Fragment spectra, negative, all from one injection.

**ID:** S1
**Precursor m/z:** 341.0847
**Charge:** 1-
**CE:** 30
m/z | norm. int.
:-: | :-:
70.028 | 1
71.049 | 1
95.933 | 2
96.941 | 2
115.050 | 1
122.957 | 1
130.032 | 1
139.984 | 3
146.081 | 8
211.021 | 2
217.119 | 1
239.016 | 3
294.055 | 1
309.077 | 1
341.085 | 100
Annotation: Low-mass fragments fit 146.081 C6H12NO3-, 70.028 C3H4NO-. Ranked ion formulas (unconfirmed): C11H21N2O6S2-, score 0.13. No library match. It comes off at 312 s.

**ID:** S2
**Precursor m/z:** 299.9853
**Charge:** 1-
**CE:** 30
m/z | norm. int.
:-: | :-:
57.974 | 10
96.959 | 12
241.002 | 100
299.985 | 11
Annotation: Best ion formula, uncertain: C7H10NO8S2-. It comes off at 310 s.

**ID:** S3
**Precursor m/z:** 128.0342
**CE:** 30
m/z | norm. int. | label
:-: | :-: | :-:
82.029 | 2 | C4H4NO- (loss of CH2O2)
123.879 | 1 | 
128.034 | 100 | C5H6NO3- (precursor)
Annotation: Best ion formula, uncertain: C5H6NO3-. A better scan would help confirm this. Estimated probability 0.88. It comes off at 312 s.

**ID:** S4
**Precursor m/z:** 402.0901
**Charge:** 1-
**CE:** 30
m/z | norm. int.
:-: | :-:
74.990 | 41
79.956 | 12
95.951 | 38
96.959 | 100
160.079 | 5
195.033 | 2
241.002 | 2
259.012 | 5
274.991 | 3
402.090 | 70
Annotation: Ranked ion formulas (unconfirmed): C13H24NO9S2-, score 0.17. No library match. It comes off at 312 s.

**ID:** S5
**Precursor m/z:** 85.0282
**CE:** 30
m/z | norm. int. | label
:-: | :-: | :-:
55.018 | 100 | C3H3O- (loss of CH2O)
57.033 | 40 | C3H5O- (loss of CO)
77.961 | 19 | 
85.028 | 25 | C4H5O2- (precursor)
Annotation: Likely formula C4H6O2 ([M-H]-, ion C4H5O2-). Estimated probability 0.72. It comes off at 309 s.

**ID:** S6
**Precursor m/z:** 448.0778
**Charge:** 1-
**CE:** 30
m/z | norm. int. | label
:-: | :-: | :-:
74.990 | 19 | C2H3OS-
79.956 | 9 | 
95.951 | 36 | 
96.959 | 100 | HO4S-
97.947 | 5 | 
98.955 | 12 | 
98.963 | 2 | 
206.068 | 4 | 
259.013 | 4 | 
448.078 | 30 | C14H26NO9S3- (precursor)
Annotation: [M-H]- of C14H27NO9S3; best candidate, uncertain: Glucolesquerellin, CSCCCCCCC(=NOS(=O)(=O)O)SC1OC(CO)C(O)C(O)C1O. Likely class: Organooxygen compounds. Estimated probability 0.54. It comes off at 314 s.
Chance of each structure for C14H27NO9S3 [M-H]-: Glucolesquerellin, CSCCCCCCC(=NOS(=O)(=O)O)SC1OC(CO)C(O)C(O)C1O: 0.54; something else: 0.46

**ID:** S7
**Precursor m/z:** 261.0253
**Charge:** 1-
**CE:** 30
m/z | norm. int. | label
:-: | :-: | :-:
87.008 | 100 | C3H3O3-
99.008 | 7 | C4H3O3-
112.987 | 15 | C4HO4-
142.998 | 52 | C5H3O5-
173.009 | 11 | C6H5O6- (loss of C3H4O3)
Annotation: Likely formula C9H10O9 ([M-H]-, ion C9H9O9-). Estimated probability 0.86. It comes off at 310 s.

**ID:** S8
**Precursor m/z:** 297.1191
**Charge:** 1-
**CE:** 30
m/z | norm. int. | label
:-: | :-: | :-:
59.013 | 14 | C2H3O2-
71.013 | 25 | C3H3O2-
99.007 | 10 | C4H3O3-
101.023 | 47 | C4H5O3-
113.023 | 20 | C5H5O3-
161.045 | 42 | C6H9O5-
181.086 | 14 | C10H13O3-
251.114 | 100 | 
262.264 | 13 | 
297.119 | 14 | C11H21O9- (precursor)
Annotation: The ion is C11H21O9-. Estimated probability 1.00. It comes off at 313 s.

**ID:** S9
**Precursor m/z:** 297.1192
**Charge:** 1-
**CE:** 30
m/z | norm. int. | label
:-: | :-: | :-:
59.013 | 9 | C2H3O2-
71.013 | 20 | C3H3O2-
101.023 | 44 | C4H5O3-
113.023 | 19 | C5H5O3-
161.045 | 51 | C6H9O5-
181.087 | 12 | C10H13O3-
192.847 | 9 | 
251.114 | 100 | 
Annotation: The ion is C11H21O9-. Estimated probability 1.00. It comes off at 317 s.

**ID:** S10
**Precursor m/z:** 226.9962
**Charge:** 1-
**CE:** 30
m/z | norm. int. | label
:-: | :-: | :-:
57.033 | 13 | C3H5O-
68.997 | 3 | 
71.013 | 18 | C3H3O2-
73.028 | 5 | C3H5O2-
83.013 | 9 | C4H3O2-
84.992 | 2 | 
85.028 | 13 | C4H5O2-
99.008 | 100 | C4H3O3-
111.008 | 40 | C5H3O3-
112.987 | 81 | C4HO4-
129.018 | 22 | C5H5O4- (loss of CH3ClO3)
142.998 | 9 | C5H3O5- (loss of CH5ClO2)
173.008 | 27 | C6H5O6- (loss of H3ClO)
191.020 | 3 | 
226.996 | 13 | C6H8ClO7- (precursor)
Annotation: Likely formula C6H9ClO7 ([M-H]-, ion C6H8ClO7-). Estimated probability 0.81. It comes off at 314 s.
Chance of each structure: O=C1OC(C(O)CO)C2(O)OC12O as [M+Cl]-: 0.08; 5-[(1S)-1,2-dihydroxyethyl]-4-hydroperoxyoxolane-2,3-dione, O=C1OC(C(O)CO)C(OO)C1=O as [M+Cl]-: 0.07; 5-[(1S)-1,2-dihydroxyethyl]-3,3-dihydroxyoxolane-2,4-dione, O=C1OC(C(O)CO)C(=O)C1(O)O as [M+Cl]-: 0.06; O=C(O)C(O)C(O)C(Cl)C(O)C(=O)O as [M-H]- (in silico): 0.04; something else: 0.75

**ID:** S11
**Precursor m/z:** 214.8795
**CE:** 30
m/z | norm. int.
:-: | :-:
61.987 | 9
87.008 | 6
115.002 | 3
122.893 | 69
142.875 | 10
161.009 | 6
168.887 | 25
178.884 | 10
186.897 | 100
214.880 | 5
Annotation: Likely inorganic or metal-containing ion. Estimated probability 0.80. It comes off at 316 s.

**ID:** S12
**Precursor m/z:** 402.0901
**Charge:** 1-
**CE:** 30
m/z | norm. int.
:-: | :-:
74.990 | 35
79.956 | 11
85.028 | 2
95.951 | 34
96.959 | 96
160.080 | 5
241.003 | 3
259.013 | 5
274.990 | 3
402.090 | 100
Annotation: Ranked ion formulas (unconfirmed): C15H21N3O6PS-, score 0.08. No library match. It comes off at 316 s.

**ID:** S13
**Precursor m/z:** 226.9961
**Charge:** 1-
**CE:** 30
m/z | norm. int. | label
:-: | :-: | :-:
57.033 | 15 | C3H5O-
71.012 | 18 | C3H3O2-
73.028 | 5 | C3H5O2-
83.013 | 10 | C4H3O2-
85.028 | 14 | C4H5O2-
99.008 | 100 | C4H3O3-
101.023 | 3 | 
111.008 | 44 | C5H3O3-
112.987 | 80 | C4HO4-
129.018 | 22 | C5H5O4- (loss of CH3ClO3)
142.998 | 10 | C5H3O5- (loss of CH5ClO2)
173.008 | 27 | C6H5O6- (loss of H3ClO)
191.019 | 4 | C6H7O7- (loss of HCl)
226.996 | 12 | C6H8ClO7- (precursor)
Annotation: Likely formula C6H9ClO7 ([M-H]-, ion C6H8ClO7-). Estimated probability 0.81. It comes off at 311 s.
Chance of each structure: O=C1OC(C(O)CO)C2(O)OC12O as [M+Cl]-: 0.08; 5-[(1S)-1,2-dihydroxyethyl]-4-hydroperoxyoxolane-2,3-dione, O=C1OC(C(O)CO)C(OO)C1=O as [M+Cl]-: 0.07; 5-[(1S)-1,2-dihydroxyethyl]-3,3-dihydroxyoxolane-2,4-dione, O=C1OC(C(O)CO)C(=O)C1(O)O as [M+Cl]-: 0.06; O=C(O)C(O)C(O)C(Cl)C(O)C(=O)O as [M-H]- (in silico): 0.04; something else: 0.75

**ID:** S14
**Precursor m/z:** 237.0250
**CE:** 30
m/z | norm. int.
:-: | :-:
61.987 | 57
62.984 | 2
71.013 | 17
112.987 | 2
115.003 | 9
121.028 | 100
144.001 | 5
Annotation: Best ion formula, uncertain: C7H9O9-. Another ion of the same compound would help confirm this. It comes off at 310 s.

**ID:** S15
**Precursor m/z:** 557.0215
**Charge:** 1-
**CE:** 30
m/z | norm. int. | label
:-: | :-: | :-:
57.974 | 7 | CNS-
79.956 | 8 | 
95.951 | 12 | 
96.959 | 100 | HO4S-
155.061 | 2 | 
170.048 | 3 | 
187.033 | 6 | C10H7N2S-
204.036 | 15 | 
205.043 | 19 | 
235.055 | 19 | 
241.002 | 41 | C9H7NO5S-•
256.998 | 6 | 
259.014 | 11 | 
272.975 | 30 | 
274.990 | 6 | 
446.046 | 24 | C17H18O12S-•
447.055 | 6 | C17H19O12S-
477.064 | 61 | 
Annotation: Best ion formula, uncertain: C17H21N2O13S3-. Estimated probability 0.62. It comes off at 313 s.
Chance of each structure for C17H22N2O13S3 [M-H]-: COn1cc(CC(=NOS(=O)(=O)O)SC2OC(CO)C(O)C(OS(=O)(=O)O)C2O)c2ccccc21 (in silico): 0.15; something else: 0.85

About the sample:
Species: Arabidopsis thaliana
Mass spectrometer: Thermo Q Exactive HF hybrid Orbitrap
Sample: method: HILIC amide, negative mode; material: plant tissue
Project: Arabidopsis Nit1 knockout metabolomics
